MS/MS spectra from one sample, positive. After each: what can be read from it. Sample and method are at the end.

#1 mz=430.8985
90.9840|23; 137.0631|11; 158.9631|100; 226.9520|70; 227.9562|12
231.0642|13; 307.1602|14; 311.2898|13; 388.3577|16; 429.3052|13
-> Likely inorganic or metal-containing ion. This scan alone may not settle the call. (p = 0.70). It comes off at 10.5 min.

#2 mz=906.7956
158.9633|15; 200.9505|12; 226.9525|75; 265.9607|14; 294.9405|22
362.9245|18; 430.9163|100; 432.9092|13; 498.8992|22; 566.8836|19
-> Likely salt cluster ion: C10H15O27S2Na12+. This scan alone may not settle the call. (p = 0.70). It comes off at 10.6 min.

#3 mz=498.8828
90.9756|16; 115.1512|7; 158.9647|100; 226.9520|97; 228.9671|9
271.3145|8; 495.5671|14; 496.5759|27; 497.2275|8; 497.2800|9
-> Likely inorganic or metal-containing ion. This scan alone may not settle the call. (p = 0.78). It comes off at 10.8 min.

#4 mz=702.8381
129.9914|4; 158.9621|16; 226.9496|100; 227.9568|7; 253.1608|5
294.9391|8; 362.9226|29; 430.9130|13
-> Likely salt cluster ion: C7H9N2O21Na9K+. (p = 0.57). It comes off at 10.9 min.

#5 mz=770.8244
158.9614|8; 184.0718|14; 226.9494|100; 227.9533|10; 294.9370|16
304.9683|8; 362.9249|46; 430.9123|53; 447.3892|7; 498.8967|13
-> Likely salt cluster ion: C8H13O23S2Na10+. (p = 0.84). It comes off at 10.9 min.

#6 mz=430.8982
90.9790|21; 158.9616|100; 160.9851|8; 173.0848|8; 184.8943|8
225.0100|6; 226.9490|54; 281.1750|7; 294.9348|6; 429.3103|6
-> Likely inorganic or metal-containing ion. (p = 0.80). It comes off at 11.0 min.

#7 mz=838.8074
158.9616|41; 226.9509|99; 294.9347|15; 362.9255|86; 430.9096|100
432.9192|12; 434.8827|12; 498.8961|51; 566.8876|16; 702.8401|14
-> Likely salt cluster ion: C9H11N2O25Na11K+. (p = 0.71). It comes off at 11.0 min.

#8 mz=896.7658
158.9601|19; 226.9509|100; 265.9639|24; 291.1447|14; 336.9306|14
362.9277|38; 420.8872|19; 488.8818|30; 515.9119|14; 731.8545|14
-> Ion formula probably C57H102NO6+. Much of the strong signal is not assigned to this ion. It comes off at 11.1 min.

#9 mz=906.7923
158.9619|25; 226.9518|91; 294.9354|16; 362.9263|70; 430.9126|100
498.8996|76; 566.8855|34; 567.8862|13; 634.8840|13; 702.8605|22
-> Likely salt cluster ion: C10H15O27S2Na12+. (p = 0.72). It comes off at 11.2 min.

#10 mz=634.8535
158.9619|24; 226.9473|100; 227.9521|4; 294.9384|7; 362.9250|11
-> Likely inorganic or metal-containing ion. (p = 0.80). It comes off at 11.3 min.

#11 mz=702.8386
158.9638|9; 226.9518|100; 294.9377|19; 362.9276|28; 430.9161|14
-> Likely salt cluster ion: C7H9N2O21Na9K+. (p = 0.57). It comes off at 11.5 min.

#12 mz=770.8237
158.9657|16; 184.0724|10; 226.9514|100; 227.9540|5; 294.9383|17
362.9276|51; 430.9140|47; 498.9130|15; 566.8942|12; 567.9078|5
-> Likely salt cluster ion: C8H13O23S2Na10+. (p = 0.84). It comes off at 11.5 min.

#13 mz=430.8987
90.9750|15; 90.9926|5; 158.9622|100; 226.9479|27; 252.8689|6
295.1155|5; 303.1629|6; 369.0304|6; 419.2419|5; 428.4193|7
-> Likely inorganic or metal-containing ion. (p = 0.80). It comes off at 11.5 min.

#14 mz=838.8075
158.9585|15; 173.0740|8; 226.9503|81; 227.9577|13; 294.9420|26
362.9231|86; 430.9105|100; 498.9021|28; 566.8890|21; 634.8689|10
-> Likely salt cluster ion: C9H11N2O25Na11K+. (p = 0.71). It comes off at 11.5 min.

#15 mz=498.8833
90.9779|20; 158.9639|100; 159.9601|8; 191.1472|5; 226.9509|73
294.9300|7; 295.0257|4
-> Likely inorganic or metal-containing ion. (p = 0.80). It comes off at 11.9 min.

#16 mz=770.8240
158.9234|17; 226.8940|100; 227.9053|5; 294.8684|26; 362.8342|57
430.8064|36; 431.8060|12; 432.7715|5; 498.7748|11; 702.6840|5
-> Likely salt cluster ion: C8H13O23S2Na10+. This scan alone may not settle the call. (p = 0.74). It comes off at 12.0 min.

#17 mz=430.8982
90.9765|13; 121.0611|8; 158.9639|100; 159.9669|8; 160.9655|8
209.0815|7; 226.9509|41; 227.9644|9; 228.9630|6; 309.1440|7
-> Likely inorganic or metal-containing ion. (p = 0.80). It comes off at 12.1 min.

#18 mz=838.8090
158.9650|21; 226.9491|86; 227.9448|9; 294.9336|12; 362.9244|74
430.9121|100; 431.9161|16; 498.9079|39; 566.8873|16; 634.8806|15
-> Likely salt cluster ion: C9H11N2O25Na11K+. (p = 0.62). It comes off at 12.1 min.

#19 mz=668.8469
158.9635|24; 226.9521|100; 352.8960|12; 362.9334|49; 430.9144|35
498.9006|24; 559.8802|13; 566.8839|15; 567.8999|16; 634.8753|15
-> Likely inorganic or metal-containing ion. This scan alone may not settle the call. (p = 0.78). It comes off at 12.1 min.

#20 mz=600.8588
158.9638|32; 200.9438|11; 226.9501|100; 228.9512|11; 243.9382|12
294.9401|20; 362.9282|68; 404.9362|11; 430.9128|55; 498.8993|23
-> Likely inorganic or metal-containing ion. This scan alone may not settle the call. (p = 0.51). It comes off at 12.2 min.

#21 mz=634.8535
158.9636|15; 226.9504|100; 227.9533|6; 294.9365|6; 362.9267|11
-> Likely inorganic or metal-containing ion. (p = 0.80). It comes off at 12.4 min.

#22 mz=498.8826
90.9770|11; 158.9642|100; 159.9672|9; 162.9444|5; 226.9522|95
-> Likely inorganic or metal-containing ion. (p = 0.80). It comes off at 12.4 min.

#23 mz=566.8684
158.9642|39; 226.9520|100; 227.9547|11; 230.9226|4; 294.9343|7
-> Likely inorganic or metal-containing ion. (p = 0.80). It comes off at 12.5 min.

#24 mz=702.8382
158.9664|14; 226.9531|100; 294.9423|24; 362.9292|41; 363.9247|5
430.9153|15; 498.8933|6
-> Likely salt cluster ion: C7H9N2O21Na9K+. (p = 0.57). It comes off at 12.6 min.

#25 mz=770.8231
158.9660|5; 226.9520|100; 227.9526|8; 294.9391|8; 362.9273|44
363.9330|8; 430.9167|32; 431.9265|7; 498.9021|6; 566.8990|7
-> Likely salt cluster ion: C8H13O23S2Na10+. (p = 0.84). It comes off at 12.6 min.

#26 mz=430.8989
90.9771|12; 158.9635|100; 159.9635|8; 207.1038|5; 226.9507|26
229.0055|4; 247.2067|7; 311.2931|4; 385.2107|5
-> Likely inorganic or metal-containing ion. (p = 0.80). It comes off at 12.7 min.

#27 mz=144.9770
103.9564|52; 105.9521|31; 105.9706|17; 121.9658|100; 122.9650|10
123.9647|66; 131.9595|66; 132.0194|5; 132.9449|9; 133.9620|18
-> Likely inorganic or metal-containing ion. (p = 0.80). It comes off at 12.7 min.

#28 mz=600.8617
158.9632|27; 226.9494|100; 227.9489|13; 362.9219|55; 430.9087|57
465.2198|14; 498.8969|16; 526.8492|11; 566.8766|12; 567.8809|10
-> Likely inorganic or metal-containing ion. This scan alone may not settle the call. (p = 0.78). It comes off at 12.8 min.

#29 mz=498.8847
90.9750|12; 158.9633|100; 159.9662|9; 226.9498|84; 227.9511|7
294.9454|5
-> Likely inorganic or metal-containing ion. (p = 0.80). It comes off at 13.0 min.

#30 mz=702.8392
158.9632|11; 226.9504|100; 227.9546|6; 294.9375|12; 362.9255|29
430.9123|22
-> Likely salt cluster ion: C7H9N2O21Na9K+. (p = 0.57). It comes off at 13.1 min.

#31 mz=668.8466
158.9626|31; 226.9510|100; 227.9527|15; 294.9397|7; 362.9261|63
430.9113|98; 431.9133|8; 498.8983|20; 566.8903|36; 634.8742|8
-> Likely inorganic or metal-containing ion. (p = 0.80). It comes off at 13.1 min.

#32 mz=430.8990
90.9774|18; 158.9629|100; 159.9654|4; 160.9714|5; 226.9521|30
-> Likely inorganic or metal-containing ion. (p = 0.80). It comes off at 13.2 min.

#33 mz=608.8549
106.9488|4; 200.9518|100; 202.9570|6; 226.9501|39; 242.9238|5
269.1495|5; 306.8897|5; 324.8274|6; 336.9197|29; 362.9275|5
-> Likely inorganic or metal-containing ion. This scan alone may not settle the call. (p = 0.77). It comes off at 13.2 min.

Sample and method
Sample origin: Acropora yongei
Mass spectrometer: maXis
This injection: material: coral tissue extract; extract: 70% methanol; method: C18 UPLC, positive ESI, maXis Q-TOF
Project: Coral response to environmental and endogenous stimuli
